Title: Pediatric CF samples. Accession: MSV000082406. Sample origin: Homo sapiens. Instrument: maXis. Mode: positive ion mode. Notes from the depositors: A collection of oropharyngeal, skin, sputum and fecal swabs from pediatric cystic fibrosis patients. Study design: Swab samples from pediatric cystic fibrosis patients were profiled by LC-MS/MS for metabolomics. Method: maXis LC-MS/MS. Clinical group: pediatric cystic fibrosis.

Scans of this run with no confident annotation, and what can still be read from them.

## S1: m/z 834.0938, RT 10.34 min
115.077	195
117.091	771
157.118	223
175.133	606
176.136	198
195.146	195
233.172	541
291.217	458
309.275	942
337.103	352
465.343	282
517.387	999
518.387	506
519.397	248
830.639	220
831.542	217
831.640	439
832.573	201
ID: Fragments with one fitting formula: 117.091 C6H13O2+.

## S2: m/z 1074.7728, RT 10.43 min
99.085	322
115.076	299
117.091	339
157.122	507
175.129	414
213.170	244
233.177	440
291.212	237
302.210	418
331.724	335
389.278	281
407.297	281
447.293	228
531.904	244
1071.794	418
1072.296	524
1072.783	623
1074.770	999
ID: Fragments with one fitting formula: 117.091 C6H13O2+, 115.076 C6H11O2+.

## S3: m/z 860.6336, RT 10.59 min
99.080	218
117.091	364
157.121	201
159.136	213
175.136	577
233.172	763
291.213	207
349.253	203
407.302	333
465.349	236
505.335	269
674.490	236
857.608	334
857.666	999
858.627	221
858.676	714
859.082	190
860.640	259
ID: Fragments with one fitting formula: 117.091 C6H13O2+.

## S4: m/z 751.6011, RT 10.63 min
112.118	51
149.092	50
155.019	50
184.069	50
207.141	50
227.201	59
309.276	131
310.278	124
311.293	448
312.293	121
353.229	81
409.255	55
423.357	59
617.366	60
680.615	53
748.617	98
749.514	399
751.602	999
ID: Fragments with one fitting formula: 149.092 C5H13N2O3+.

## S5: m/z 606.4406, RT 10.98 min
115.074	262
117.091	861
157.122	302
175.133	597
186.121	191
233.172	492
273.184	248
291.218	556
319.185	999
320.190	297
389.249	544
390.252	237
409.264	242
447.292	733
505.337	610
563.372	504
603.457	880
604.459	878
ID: Fragments with one fitting formula: 157.122 C9H17O2+, 117.091 C6H13O2+.

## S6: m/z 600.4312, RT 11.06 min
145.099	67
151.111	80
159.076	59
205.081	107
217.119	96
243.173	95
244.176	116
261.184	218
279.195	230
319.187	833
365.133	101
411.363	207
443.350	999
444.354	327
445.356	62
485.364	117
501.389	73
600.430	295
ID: Fragments with one fitting formula: 159.076 C6H11N2O3+, 151.111 C10H15O+.

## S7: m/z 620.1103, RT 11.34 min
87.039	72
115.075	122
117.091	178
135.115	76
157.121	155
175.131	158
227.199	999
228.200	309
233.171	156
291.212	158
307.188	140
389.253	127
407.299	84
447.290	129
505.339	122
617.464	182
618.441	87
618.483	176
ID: Fragments with one fitting formula: 117.091 C6H13O2+, 115.075 C6H11O2+.

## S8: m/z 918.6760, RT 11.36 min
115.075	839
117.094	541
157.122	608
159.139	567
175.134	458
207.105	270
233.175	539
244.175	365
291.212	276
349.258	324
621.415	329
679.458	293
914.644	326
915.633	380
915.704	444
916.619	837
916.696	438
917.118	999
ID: Fragments with one fitting formula: 157.122 C9H17O2+, 115.075 C6H11O2+.

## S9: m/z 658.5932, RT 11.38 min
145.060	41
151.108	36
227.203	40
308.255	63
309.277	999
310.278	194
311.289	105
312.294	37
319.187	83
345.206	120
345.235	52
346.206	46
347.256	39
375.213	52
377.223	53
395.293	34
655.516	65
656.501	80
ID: Candidate ion formulas, none certain: C39H80NO6+ (score 0.09, explains 27%).

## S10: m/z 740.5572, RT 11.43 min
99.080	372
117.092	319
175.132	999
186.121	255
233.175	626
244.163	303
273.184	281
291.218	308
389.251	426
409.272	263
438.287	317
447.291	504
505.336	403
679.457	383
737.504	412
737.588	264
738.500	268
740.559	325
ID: Best ion formula, uncertain: C42H79NO7P+.

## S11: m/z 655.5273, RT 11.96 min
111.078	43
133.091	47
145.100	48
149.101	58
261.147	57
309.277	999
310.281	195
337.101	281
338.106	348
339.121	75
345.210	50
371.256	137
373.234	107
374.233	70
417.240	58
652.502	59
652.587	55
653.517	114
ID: Best ion formula, uncertain: C42H71O5+. (p = 0.89).
Peak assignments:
261.147 = C16H21O3+
309.277 = C20H37O2+
371.256 = C24H35O3+

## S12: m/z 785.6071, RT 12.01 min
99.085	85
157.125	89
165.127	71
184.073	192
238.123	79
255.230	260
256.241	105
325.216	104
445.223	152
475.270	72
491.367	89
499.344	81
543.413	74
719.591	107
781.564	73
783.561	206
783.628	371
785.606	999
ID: Fragments with one fitting formula: 165.127 C11H17O+.

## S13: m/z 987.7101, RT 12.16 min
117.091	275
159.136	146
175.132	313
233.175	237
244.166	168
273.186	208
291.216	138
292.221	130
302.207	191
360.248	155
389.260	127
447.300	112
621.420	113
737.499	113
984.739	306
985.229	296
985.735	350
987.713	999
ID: Fragments with one fitting formula: 117.091 C6H13O2+.

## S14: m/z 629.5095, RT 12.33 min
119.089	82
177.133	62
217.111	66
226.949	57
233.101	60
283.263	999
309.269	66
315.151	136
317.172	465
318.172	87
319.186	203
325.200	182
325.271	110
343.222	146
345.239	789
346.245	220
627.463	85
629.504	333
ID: Best ion formula, uncertain: C38H70NaO5+. Another ion of the same compound would help confirm this. (p = 0.54).
Peak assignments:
283.263 = C18H35O2+
317.172 = C17H26NaO4+
319.186 = C17H28NaO4+
325.200 = C18H29O5+
325.271 = C18H38NaO3+
345.239 = C20H34NaO3+
629.504 = C38H70NaO5+ precursor

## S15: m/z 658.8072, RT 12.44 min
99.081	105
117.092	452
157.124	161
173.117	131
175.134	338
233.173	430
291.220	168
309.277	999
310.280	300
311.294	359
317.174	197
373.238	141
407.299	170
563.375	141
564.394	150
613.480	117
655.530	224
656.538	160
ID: Fragments with one fitting formula: 173.117 C9H17O3+.

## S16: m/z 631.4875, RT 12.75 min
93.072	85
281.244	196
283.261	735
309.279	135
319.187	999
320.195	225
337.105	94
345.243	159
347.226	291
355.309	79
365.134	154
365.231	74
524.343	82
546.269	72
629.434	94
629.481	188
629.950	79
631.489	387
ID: Best ion formula, uncertain: C37H68NaO6+. Another ion of the same compound would help confirm this. (p = 0.64).
Peak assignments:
281.244 = C16H34NaO2+
283.261 = C18H35O2+
309.279 = C20H37O2+
319.187 = C17H28NaO4+
345.243 = C22H33O3+
365.231 = C21H33O5+
631.489 = C37H68NaO6+ precursor

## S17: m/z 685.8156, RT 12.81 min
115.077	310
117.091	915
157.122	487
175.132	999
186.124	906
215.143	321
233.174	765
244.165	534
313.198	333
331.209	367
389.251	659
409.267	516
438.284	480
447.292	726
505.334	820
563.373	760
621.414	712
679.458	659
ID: Fragments with one fitting formula: 157.122 C9H17O2+, 117.091 C6H13O2+.

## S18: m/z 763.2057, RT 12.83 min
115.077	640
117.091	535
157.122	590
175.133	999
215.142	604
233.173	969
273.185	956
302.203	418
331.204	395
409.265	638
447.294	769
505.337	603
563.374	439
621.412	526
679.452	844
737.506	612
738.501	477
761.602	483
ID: Fragments with one fitting formula: 157.122 C9H17O2+, 117.091 C6H13O2+.

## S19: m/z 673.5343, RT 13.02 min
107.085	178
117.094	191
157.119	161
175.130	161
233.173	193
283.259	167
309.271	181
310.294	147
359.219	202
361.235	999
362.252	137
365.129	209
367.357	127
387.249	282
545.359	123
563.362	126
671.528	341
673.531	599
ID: Fragments with one fitting formula: 107.085 C8H11+.

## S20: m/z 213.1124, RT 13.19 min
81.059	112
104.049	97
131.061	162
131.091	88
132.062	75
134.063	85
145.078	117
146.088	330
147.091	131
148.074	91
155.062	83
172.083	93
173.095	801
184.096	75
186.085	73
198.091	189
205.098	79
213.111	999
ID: Best ion formula, uncertain: C12H13N4+. This scan alone may not settle the call. (p = 0.72).
Peak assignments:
104.049 = C7H6N+ loss of C5H7N3
131.061 = C8H7N2+ loss of C4H6N2
148.074 = C7H8N4+•
173.095 = C10H11N3+•
213.111 = C12H13N4+ precursor
Candidates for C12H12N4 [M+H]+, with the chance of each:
Cc1cc2ncccc2c2nc(N)n(C)c12: 23%
other: 77%

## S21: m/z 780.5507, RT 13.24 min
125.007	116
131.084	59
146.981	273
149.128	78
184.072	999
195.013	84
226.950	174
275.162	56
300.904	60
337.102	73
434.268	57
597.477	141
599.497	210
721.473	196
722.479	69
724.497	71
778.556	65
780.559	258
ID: Probably PC 36:5, C44H78NO8P, as [M+H]+. (p = 0.86).
Peak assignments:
184.072 = C5H15NO4P+
337.102 = C13H22O8P+
